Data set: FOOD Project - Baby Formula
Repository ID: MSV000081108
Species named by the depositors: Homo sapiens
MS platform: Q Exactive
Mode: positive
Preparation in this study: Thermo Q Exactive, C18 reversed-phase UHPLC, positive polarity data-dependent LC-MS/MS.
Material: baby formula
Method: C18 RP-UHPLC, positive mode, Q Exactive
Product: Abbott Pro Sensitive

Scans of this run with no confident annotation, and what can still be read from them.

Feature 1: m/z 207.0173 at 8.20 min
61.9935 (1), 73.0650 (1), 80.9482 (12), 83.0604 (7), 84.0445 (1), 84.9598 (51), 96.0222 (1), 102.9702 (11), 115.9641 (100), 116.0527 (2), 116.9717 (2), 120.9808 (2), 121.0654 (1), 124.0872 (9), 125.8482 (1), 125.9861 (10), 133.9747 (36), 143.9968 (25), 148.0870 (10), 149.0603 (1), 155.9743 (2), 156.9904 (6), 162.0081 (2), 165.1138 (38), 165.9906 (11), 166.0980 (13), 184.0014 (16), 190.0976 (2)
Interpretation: Reads as inorganic or metal-containing ion. A better scan would help confirm this.

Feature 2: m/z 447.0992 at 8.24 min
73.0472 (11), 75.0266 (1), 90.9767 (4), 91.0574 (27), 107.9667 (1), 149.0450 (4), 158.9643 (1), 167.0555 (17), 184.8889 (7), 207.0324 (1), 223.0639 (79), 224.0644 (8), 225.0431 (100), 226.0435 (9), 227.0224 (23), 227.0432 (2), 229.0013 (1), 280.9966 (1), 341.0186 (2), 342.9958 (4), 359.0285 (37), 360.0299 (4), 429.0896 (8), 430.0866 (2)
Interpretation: Reads as siloxane background ion.

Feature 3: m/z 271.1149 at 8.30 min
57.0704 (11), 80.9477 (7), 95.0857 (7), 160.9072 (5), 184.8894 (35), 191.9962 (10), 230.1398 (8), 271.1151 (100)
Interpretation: By mass alone: 95.0857 C7H11+, 57.0704 C4H9+. Formula: undetermined. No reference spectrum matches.
